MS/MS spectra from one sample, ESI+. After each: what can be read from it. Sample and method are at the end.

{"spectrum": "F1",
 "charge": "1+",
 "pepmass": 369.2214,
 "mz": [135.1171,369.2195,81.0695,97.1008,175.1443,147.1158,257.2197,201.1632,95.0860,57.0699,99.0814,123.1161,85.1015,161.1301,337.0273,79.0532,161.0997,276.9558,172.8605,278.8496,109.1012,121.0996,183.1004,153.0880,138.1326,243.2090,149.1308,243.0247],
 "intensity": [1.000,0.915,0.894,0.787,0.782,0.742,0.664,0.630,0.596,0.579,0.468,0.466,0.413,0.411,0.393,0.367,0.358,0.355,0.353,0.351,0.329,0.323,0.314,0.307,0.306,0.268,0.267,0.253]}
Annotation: Fragments with one fitting formula: 135.1171 C10H15+, 123.1161 C9H15+, 109.1012 C8H13+, 99.0814 C6H11O+, 97.1008 C7H13+, 95.0860 C7H11+, 85.1015 C6H13+, 81.0695 C6H9+, 57.0699 C4H9+. Candidate ion formulas, none certain: C19H33N2O3S+ (score 0.18, explains 73%). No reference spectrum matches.

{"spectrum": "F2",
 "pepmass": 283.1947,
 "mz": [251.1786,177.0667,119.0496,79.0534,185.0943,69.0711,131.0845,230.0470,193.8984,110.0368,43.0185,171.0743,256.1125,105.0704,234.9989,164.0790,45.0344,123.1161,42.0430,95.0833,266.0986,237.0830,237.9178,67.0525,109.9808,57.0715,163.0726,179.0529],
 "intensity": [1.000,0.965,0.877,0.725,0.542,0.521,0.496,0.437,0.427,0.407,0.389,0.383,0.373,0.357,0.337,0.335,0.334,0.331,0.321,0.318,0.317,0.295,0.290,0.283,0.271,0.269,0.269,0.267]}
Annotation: Fragments with one fitting formula: 105.0704 C8H9+, 45.0344 C2H5O+, 43.0185 C2H3O+. No formula scored well. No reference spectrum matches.

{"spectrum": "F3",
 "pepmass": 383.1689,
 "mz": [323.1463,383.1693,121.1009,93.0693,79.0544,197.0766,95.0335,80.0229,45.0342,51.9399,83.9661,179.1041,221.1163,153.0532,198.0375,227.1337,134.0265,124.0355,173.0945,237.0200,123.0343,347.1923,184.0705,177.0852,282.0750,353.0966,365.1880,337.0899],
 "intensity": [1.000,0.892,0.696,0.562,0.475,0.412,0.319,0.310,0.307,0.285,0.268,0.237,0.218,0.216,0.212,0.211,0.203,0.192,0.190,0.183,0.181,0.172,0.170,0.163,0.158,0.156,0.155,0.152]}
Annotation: Neutral losses: HCl to 347.1923, C2H4O2 to 323.1463, C6H10O5 to 221.1163. Fragments with one fitting formula: 121.1009 C9H13+, 93.0693 C7H9+, 79.0544 C6H7+, 45.0342 C2H5O+. No formula scored well. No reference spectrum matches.

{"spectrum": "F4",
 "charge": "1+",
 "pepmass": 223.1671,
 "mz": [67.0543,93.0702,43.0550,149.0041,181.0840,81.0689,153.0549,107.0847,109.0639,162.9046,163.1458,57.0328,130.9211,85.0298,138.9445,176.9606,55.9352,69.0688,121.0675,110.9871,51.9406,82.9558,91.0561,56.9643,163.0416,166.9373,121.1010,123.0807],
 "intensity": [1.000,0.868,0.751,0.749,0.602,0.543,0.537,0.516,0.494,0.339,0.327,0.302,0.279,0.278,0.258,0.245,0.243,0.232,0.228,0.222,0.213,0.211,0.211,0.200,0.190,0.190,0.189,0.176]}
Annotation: [M+Na]+ of C12H24O2; a weak lead is Dodecanoic acid, CCCCCCCCCCCC(=O)O or something close to it.

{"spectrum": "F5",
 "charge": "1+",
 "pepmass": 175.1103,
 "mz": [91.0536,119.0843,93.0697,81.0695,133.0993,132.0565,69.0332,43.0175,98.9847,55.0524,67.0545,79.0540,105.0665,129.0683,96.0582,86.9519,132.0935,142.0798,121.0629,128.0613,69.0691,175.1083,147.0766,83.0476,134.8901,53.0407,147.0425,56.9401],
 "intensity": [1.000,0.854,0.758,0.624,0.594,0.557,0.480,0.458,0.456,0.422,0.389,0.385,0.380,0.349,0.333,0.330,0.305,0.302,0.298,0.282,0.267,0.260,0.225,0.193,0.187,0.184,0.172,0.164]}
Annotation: Best ion formula, uncertain: C12H15O+. This spectrum alone may not be enough to confirm it. Estimated probability 0.76.
Peaks:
- 132.0935 = C10H12+•
- 132.0565 = C9H8O+•
- 128.0613 = C10H8+•
- 119.0843 = C9H11+ (C3H4O lost)
- 93.0697 = C7H9+ (C5H6O lost)
- 91.0536 = C7H7+ (C5H8O lost)
- 81.0695 = C6H9+ (C6H6O lost)
- 79.0540 = C6H7+ (C6H8O lost)
- 69.0691 = C5H9+
- 69.0332 = C4H5O+
- 67.0545 = C5H7+
- 43.0175 = C2H3O+

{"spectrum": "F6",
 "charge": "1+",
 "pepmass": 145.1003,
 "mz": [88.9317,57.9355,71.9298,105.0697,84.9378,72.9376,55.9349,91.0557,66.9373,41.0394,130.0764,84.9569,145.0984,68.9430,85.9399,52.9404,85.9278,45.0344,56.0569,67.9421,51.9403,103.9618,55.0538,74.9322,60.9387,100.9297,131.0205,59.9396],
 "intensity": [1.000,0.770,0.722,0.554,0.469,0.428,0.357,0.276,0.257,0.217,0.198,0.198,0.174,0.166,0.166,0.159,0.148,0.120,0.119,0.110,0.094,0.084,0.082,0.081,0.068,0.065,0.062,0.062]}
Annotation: Best ion formula, uncertain: C11H13+. This spectrum alone may not be enough to confirm it. Some main peaks are unassigned, so the spectrum may be mixed.

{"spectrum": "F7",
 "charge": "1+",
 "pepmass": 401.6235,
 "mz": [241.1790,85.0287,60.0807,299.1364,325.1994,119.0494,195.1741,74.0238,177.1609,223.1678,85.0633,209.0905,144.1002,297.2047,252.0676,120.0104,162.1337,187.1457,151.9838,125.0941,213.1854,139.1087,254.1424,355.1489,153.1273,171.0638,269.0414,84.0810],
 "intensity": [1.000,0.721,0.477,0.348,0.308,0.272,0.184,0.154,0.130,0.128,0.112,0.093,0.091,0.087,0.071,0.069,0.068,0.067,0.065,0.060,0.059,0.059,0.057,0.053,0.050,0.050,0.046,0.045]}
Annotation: Fragments with one fitting formula: 85.0287 C4H5O2+, 74.0238 C2H4NO2+, 60.0807 C3H10N+. Possible markers: 85.0287 (the acylcarnitine marker). No formula scored well. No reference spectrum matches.

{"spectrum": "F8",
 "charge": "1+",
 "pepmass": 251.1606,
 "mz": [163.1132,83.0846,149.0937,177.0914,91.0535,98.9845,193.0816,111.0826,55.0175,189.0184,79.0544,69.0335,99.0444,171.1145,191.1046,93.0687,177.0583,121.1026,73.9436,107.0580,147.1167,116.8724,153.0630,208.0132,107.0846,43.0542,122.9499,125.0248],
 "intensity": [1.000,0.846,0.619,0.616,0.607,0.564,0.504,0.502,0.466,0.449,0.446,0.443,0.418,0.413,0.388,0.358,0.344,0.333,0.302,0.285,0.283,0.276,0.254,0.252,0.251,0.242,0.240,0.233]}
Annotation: Fragments with one fitting formula: 83.0846 C6H11+, 55.0175 C3H3O+, 43.0542 C3H7+. No formula scored well. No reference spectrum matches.

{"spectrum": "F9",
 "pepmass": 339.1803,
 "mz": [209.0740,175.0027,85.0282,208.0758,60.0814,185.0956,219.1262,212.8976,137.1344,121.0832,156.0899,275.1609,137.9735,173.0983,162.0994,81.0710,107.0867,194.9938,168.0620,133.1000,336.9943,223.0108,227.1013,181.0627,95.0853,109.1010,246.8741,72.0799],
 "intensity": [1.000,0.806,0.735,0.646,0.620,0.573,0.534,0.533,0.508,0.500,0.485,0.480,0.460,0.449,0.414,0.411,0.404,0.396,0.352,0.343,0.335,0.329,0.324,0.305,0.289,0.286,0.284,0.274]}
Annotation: Fragments with one fitting formula: 109.1010 C8H13+, 95.0853 C7H11+, 85.0282 C4H5O2+, 81.0710 C6H9+, 72.0799 C4H10N+, 60.0814 C3H10N+. Possible markers: 85.0282 (the acylcarnitine marker). No formula scored well. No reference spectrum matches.

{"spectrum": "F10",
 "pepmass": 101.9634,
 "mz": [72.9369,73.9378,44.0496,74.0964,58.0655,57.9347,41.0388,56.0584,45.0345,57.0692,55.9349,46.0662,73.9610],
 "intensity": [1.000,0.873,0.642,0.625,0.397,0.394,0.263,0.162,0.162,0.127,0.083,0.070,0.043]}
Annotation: No formula scored well. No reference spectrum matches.

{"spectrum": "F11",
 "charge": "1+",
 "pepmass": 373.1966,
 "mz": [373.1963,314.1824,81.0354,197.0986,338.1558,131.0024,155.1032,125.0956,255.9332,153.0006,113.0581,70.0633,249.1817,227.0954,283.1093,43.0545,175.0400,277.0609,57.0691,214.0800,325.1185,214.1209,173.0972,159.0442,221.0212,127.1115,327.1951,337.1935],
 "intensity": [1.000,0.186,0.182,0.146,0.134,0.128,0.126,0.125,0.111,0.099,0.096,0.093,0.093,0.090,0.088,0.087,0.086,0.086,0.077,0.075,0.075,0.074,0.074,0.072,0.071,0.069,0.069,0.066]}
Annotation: Fragments with one fitting formula: 57.0691 C4H9+, 43.0545 C3H7+. No formula scored well. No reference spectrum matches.

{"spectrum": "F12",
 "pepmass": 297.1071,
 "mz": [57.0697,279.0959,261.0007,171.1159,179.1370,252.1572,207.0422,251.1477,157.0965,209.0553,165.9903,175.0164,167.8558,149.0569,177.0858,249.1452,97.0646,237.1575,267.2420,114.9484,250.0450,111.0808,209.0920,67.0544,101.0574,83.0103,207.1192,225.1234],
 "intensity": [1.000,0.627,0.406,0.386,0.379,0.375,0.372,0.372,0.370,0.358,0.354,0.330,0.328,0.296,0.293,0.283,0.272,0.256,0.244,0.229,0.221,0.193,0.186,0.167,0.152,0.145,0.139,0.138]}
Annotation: Neutral losses: H2O to 279.0959. Fragments with one fitting formula: 111.0808 C7H11O+, 67.0544 C5H7+, 57.0697 C4H9+. No formula scored well. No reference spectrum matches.

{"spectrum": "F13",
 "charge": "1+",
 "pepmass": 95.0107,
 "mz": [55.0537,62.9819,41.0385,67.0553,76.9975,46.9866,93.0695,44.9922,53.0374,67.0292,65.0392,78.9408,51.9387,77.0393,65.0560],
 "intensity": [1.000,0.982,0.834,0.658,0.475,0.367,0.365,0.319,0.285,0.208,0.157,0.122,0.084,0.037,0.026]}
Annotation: No formula scored well. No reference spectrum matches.

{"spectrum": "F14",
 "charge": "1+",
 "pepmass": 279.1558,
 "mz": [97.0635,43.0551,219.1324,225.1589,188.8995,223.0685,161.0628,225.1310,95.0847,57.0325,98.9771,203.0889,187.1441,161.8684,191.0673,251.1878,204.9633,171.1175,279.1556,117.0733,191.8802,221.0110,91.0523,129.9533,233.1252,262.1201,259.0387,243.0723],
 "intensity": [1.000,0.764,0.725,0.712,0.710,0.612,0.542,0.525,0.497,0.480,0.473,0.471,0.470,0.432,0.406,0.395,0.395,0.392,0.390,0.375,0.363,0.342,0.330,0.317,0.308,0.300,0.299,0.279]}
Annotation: Fragments with one fitting formula: 57.0325 C3H5O+, 43.0551 C3H7+. No formula scored well. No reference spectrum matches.

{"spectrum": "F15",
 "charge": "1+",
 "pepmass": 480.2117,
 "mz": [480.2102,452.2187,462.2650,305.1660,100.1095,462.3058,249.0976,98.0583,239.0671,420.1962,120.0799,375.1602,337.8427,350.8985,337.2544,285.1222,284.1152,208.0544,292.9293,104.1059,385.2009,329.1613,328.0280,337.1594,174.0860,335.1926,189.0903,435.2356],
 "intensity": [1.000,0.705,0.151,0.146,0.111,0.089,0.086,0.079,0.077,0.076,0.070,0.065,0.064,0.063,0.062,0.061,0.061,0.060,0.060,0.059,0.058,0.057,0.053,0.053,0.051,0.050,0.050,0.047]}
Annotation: Fragments with one fitting formula: 174.0860 C6H12N3O3+, 104.1059 C5H14NO+. No formula scored well. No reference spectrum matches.

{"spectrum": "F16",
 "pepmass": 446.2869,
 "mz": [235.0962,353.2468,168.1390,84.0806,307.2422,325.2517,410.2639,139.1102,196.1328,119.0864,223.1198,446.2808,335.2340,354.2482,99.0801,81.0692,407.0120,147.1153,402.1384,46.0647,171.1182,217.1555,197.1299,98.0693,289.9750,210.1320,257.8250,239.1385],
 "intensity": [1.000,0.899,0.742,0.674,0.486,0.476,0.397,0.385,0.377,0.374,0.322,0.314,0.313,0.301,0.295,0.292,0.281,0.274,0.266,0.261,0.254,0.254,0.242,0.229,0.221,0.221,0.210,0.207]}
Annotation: Neutral losses: 2 H2O to 410.2639. Fragments with one fitting formula: 168.1390 C10H18NO+, 119.0864 C9H11+, 84.0806 C5H10N+, 46.0647 C2H8N+. Possible markers: 84.0806 (lysine or pipecolate immonium). No formula scored well. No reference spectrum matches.

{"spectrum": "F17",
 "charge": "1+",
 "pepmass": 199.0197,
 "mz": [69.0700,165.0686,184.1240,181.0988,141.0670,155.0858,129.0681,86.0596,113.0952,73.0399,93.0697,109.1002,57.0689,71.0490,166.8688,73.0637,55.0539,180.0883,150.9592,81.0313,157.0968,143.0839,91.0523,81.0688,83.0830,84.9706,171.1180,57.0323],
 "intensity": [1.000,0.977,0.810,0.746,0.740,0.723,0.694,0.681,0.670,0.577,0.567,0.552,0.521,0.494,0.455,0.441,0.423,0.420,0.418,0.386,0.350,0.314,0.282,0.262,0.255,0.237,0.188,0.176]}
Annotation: Fragments with one fitting formula: 57.0323 C3H5O+. No formula scored well. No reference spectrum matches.

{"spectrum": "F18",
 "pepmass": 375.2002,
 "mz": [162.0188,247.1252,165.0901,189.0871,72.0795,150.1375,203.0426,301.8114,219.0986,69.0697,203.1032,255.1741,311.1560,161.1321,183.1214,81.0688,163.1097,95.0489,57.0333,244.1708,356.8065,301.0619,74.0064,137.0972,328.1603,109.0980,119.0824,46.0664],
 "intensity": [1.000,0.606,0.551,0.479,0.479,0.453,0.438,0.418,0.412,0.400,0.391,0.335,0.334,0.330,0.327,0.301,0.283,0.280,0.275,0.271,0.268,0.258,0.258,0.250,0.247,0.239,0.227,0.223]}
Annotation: Fragments with one fitting formula: 161.1321 C12H17+, 72.0795 C4H10N+, 69.0697 C5H9+, 57.0333 C3H5O+. No formula scored well. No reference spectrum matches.

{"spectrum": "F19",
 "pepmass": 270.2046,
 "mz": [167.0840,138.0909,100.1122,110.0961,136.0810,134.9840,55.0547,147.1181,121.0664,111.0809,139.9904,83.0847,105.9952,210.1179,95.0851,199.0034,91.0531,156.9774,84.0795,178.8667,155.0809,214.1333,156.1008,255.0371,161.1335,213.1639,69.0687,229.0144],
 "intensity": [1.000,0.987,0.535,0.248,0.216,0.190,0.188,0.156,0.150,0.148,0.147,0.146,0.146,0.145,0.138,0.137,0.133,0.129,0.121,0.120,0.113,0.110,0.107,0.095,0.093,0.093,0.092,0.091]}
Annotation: Fragments with one fitting formula: 110.0961 C7H12N+, 100.1122 C6H14N+, 95.0851 C7H11+, 84.0795 C5H10N+, 83.0847 C6H11+, 69.0687 C5H9+, 55.0547 C4H7+. No formula scored well. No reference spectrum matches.

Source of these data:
Organism or sample type: Homo sapiens
Instrument: 6545 Q-TOF LC/MS
Study: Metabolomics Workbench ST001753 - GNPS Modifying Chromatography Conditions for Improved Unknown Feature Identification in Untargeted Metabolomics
